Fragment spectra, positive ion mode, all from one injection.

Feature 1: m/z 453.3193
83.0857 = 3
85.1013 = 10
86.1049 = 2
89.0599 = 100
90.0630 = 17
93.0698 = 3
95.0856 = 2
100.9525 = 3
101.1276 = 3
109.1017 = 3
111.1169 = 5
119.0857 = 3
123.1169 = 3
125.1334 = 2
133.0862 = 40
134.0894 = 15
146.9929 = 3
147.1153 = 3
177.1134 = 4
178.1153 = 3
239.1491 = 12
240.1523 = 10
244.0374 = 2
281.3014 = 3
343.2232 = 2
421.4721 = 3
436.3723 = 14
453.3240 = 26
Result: Low-mass fragments fit 133.0862 C6H13O3+, 111.1169 C8H15+, 89.0599 C4H9O2+, 85.1013 C6H13+. tR 679 s.

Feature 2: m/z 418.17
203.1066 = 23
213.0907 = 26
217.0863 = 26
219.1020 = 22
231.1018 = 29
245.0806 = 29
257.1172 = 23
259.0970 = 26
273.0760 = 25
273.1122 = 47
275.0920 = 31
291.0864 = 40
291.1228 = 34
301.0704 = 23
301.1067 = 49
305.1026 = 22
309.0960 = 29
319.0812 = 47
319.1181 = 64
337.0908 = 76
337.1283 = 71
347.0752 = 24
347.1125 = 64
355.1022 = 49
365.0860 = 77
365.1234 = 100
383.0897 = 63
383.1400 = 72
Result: Unknown. tR 172 s.

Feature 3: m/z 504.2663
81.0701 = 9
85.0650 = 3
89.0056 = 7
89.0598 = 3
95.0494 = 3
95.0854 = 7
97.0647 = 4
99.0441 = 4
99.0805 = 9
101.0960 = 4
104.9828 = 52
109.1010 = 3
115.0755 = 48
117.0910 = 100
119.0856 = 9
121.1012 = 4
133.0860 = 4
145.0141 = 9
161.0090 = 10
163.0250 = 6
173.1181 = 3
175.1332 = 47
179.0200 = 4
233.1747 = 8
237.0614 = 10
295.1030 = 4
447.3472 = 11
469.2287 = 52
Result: Low-mass fragments fit 119.0856 C9H11+, 117.0910 C6H13O2+, 115.0755 C6H11O2+, 99.0805 C6H11O+, 95.0854 C7H11+, 81.0701 C6H9+. tR 496 s.

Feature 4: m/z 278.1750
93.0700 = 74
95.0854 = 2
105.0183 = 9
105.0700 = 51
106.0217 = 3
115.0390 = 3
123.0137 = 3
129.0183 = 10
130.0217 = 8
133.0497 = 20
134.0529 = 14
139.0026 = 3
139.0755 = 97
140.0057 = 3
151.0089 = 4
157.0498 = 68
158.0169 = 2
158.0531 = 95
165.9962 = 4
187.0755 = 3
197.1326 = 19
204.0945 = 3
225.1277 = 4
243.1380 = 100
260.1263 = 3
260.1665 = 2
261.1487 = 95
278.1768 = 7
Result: Low-mass fragments fit 139.0755 C8H11O2+, 105.0700 C8H9+, 93.0700 C7H9+. tR 408 s.

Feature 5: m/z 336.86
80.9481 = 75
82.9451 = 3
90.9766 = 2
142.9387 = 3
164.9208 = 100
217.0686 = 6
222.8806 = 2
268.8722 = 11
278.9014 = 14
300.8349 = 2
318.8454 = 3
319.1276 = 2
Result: Likely inorganic or metal-containing ion. tR 42 s.

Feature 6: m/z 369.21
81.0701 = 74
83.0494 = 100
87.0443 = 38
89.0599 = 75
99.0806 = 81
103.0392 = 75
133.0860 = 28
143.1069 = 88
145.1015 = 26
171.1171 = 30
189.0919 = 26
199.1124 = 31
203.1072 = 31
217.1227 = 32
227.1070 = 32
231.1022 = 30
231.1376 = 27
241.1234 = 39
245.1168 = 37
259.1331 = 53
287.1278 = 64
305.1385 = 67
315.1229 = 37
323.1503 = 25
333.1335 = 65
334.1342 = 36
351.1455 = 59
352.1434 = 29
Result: Low-mass fragments fit 171.1171 C13H15+, 145.1015 C11H13+, 143.1069 C8H15O2+, 133.0860 C6H13O3+, 103.0392 C4H7O3+, 99.0806 C6H11O+, 89.0599 C4H9O2+, 87.0443 C4H7O2+, 83.0494 C5H7O+, 81.0701 C6H9+. tR 276 s.

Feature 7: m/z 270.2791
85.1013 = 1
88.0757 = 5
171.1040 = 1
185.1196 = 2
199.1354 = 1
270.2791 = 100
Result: Low-mass fragments fit 88.0757 C4H10NO+, 85.1013 C6H13+. tR 577 s.

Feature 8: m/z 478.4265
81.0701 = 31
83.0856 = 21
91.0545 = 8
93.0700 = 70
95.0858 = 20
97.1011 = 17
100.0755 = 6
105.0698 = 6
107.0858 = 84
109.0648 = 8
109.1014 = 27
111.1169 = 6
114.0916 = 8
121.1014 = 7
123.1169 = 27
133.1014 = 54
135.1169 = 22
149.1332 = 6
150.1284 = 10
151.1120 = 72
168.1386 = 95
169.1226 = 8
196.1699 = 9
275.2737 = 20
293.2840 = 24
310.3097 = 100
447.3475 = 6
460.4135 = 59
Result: Low-mass fragments fit 169.1226 C10H17O2+, 168.1386 C10H18NO+, 151.1120 C10H15O+, 135.1169 C10H15+, 133.1014 C10H13+, 123.1169 C9H15+, 121.1014 C9H13+, 114.0916 C6H12NO+, 111.1169 C8H15+, 109.1014 C8H13+, 109.0648 C7H9O+, 107.0858 C8H11+, 105.0698 C8H9+, 100.0755 C5H10NO+, 97.1011 C7H13+, 95.0858 C7H11+, 93.0700 C7H9+, 91.0545 C7H7+, 83.0856 C6H11+, 81.0701 C6H9+. tR 710 s.

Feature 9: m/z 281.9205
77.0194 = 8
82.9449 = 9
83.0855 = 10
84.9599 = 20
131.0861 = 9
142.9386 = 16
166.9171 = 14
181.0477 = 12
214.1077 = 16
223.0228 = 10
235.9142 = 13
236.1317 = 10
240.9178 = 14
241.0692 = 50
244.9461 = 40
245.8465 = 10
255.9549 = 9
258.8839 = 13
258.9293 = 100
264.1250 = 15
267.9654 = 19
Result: Likely inorganic or metal-containing ion. tR 44 s.

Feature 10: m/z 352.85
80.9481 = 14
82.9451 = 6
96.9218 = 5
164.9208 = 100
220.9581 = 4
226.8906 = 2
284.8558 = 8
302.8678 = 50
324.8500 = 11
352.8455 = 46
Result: Likely inorganic or metal-containing ion. tR 45 s.

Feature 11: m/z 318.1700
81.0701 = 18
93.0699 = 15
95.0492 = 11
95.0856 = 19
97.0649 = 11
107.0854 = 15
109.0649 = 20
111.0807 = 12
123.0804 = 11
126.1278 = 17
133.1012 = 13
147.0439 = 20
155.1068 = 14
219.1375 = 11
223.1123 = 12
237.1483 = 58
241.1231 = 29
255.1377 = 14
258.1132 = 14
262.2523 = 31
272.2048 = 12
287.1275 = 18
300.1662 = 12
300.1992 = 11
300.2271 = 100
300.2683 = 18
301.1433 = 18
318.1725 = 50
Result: Low-mass fragments fit 155.1068 C9H15O2+, 133.1012 C10H13+, 126.1278 C8H16N+, 123.0804 C8H11O+, 111.0807 C7H11O+, 109.0649 C7H9O+, 107.0854 C8H11+, 97.0649 C6H9O+, 95.0856 C7H11+, 95.0492 C6H7O+, 93.0699 C7H9+, 81.0701 C6H9+. tR 503 s.

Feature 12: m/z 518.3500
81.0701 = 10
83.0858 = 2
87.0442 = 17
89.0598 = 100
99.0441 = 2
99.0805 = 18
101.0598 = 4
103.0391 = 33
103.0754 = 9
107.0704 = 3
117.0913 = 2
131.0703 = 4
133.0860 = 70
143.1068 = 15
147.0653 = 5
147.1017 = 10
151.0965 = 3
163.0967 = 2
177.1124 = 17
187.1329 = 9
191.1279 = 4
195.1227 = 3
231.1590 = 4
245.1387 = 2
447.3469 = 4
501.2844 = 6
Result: Low-mass fragments fit 147.1017 C7H15O3+, 143.1068 C8H15O2+, 133.0860 C6H13O3+, 103.0754 C5H11O2+, 103.0391 C4H7O3+, 99.0805 C6H11O+, 89.0598 C4H9O2+, 87.0442 C4H7O2+, 81.0701 C6H9+. tR 314 s.

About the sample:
Source given for the study: environmental samples
MS platform: Q Exactive
Study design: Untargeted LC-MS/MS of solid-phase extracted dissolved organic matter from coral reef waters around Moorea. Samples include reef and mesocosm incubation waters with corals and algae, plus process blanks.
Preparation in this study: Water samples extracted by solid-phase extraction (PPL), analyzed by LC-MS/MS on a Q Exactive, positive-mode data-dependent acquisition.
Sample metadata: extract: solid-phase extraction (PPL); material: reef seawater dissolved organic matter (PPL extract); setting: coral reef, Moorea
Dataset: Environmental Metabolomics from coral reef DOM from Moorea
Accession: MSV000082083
